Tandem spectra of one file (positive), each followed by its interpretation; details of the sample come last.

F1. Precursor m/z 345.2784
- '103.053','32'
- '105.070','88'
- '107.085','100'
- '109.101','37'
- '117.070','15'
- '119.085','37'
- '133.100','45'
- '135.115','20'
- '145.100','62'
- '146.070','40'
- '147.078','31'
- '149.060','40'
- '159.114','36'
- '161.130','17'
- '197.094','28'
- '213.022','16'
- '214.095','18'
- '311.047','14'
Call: Best ion formula, uncertain: C23H37O2+. It comes off at 10.8 min.
Fragment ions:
- 103.053: C8H7+
- 105.070: C8H9+
- 107.085: C8H11+
- 109.101: C8H13+
- 117.070: C9H9+
- 119.085: C9H11+
- 135.115: C10H15+
- 145.100: C11H13+
- 149.060: C9H9O2+
Chance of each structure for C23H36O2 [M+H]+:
- Cardanolide, CC12CCCCC1CCC1C2CCC2(C)C(C3COC(=O)C3)CCC12 (20%)
- Becocalcidiol, C=C1C(O)CC(=CC=C2CCCC3(C)C2CCC3C(C)CC)CC1O (4%)
- something else (76%)

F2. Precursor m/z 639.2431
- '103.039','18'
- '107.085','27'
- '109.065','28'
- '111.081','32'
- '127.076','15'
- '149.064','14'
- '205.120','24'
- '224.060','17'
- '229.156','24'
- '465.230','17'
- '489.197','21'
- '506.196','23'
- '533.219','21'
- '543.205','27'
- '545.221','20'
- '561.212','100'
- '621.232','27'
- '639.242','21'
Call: Mass differences fit H2O to 621.232. Small ions: 127.076 C7H11O2+. Tentative formulas, best first: C35H35N4O8+ (92% of fragment height). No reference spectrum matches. It comes off at 10.7 min.

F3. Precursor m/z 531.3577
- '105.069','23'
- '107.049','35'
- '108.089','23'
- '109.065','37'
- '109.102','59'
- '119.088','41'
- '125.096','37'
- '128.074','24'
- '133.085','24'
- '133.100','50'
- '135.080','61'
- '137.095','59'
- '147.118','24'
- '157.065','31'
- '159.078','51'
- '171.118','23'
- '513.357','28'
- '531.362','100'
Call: Small ions: 109.102 C8H13+, 105.069 C8H9+. Formula: undetermined. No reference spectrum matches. It comes off at 10.8 min.

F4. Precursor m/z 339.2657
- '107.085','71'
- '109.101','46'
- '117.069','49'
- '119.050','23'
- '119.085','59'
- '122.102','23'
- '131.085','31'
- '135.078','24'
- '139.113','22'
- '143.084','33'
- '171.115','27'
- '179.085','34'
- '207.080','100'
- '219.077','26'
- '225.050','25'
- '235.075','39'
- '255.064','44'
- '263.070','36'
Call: Small ions: 131.085 C10H11+, 119.085 C9H11+, 109.101 C8H13+. Formula: undetermined. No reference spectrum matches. It comes off at 10.9 min.

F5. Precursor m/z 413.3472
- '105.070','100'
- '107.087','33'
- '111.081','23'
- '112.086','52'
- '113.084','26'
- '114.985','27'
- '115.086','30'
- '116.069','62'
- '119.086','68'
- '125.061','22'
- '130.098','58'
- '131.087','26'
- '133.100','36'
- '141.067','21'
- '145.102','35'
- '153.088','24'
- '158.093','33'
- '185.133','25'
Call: Small ions: 119.086 C9H11+, 116.069 C5H10NO2+, 115.086 C5H11N2O+, 111.081 C7H11O+, 107.087 C8H11+, 105.070 C8H9+. Tentative formulas, best first: C22H45N4O3+ (79% of fragment height). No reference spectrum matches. It comes off at 11.0 min.

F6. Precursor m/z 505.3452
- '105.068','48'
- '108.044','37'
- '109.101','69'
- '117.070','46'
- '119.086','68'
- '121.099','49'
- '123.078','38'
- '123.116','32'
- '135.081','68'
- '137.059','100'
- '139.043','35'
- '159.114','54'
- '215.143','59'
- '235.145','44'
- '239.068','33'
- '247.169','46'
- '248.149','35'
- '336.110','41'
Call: Small ions: 123.116 C9H15+, 119.086 C9H11+, 117.070 C9H9+, 109.101 C8H13+. Formula: undetermined. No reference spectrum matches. It comes off at 10.9 min.

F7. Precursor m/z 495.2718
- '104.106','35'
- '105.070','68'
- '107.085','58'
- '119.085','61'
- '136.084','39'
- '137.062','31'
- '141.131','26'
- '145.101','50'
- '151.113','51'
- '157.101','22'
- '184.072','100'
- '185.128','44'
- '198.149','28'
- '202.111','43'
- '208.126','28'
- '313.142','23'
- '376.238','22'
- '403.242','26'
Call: Small ions: 157.101 C12H13+, 145.101 C11H13+, 119.085 C9H11+, 105.070 C8H9+, 104.106 C5H14NO+. Formula: undetermined. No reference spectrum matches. It comes off at 10.9 min.

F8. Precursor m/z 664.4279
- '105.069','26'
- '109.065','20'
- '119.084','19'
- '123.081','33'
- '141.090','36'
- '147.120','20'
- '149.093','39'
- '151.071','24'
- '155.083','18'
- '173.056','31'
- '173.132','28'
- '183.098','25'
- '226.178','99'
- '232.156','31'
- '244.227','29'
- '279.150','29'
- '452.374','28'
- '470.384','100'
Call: Small ions: 173.132 C13H17+, 123.081 C8H11O+, 105.069 C8H9+. Formula: undetermined. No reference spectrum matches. It comes off at 10.7 min.

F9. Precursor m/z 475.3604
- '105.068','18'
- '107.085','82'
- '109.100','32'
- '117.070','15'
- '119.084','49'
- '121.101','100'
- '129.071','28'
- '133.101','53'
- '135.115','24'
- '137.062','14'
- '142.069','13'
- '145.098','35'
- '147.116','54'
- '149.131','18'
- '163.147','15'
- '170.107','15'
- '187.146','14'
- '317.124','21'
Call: Small ions: 147.116 C11H15+, 117.070 C9H9+, 107.085 C8H11+. Formula: undetermined. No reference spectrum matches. It comes off at 10.8 min.

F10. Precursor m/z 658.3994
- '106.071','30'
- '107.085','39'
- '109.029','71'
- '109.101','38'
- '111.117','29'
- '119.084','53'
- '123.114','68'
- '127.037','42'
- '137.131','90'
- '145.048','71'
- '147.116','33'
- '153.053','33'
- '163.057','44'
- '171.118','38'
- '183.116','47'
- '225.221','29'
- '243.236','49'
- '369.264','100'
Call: Small ions: 111.117 C8H15+, 109.101 C8H13+, 109.029 C6H5O2+. Formula: undetermined. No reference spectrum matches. It comes off at 10.8 min.

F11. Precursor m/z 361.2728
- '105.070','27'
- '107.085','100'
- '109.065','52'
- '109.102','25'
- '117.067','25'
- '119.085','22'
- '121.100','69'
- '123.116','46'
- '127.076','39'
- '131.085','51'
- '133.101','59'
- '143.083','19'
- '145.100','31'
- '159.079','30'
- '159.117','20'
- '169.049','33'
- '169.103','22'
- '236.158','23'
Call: Best ion formula, uncertain: C23H37O3+. It comes off at 10.9 min.
Fragment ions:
- 105.070: C8H9+
- 107.085: C8H11+
- 109.065: C7H9O+
- 109.102: C8H13+
- 119.085: C9H11+
- 123.116: C9H15+
- 127.076: C7H11O2+
- 131.085: C10H11+
- 145.100: C11H13+
- 159.079: C11H11O+
- 159.117: C12H15+

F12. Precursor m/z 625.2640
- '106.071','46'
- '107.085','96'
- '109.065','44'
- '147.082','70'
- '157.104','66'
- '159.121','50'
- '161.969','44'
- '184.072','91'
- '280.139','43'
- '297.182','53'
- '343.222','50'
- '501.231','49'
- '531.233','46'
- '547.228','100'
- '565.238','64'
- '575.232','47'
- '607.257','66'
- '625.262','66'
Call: Mass differences fit C2H4O2 to 565.238. Small ions: 107.085 C8H11+. Formula: undetermined. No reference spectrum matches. It comes off at 11.0 min.

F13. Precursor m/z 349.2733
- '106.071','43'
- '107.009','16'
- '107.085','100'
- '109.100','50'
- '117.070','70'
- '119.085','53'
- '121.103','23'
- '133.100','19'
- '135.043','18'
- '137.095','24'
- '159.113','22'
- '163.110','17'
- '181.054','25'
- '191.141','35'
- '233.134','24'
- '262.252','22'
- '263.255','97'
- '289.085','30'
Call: Best ion formula, uncertain: C22H37O3+. It comes off at 10.8 min.
Fragment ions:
- 107.085: C8H11+
- 109.100: C8H13+
- 117.070: C9H9+
- 119.085: C9H11+
- 135.043: C8H7O2+
- 137.095: C9H13O+
- 163.110: C11H15O+
- 191.141: C13H19O+
Chance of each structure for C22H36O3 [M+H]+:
- CCC=CCC=CCC=CCC=CCCCCC(=O)OCC(O)CC (15%)
- C=C1CCC2C(C)(C)CCCC2(C)C1CC=C(C=O)CC(OC)OC (3%)
- something else (82%)

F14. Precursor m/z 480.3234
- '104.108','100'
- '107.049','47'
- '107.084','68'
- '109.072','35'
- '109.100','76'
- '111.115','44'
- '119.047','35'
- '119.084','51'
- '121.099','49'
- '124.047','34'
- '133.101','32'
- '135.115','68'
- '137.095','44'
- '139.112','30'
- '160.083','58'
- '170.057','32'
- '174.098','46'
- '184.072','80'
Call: Small ions: 139.112 C9H15O+, 104.108 C5H14NO+. Formula: undetermined. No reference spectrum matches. It comes off at 10.7 min.

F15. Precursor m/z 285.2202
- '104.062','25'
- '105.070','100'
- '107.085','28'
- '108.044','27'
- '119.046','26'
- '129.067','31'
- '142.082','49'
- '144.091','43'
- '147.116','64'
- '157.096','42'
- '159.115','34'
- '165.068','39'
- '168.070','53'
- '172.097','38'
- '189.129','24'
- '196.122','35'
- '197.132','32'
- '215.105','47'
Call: The ion is C20H29O+. Much of the strong signal is not assigned to this ion. It comes off at 10.7 min.

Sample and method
Sample origin: Oldenlandia diffusa
Acquired on: 6545 Q-TOF LC/MS
Preparation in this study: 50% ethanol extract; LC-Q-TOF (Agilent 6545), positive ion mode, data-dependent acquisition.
Extract: 50% ethanol
Material: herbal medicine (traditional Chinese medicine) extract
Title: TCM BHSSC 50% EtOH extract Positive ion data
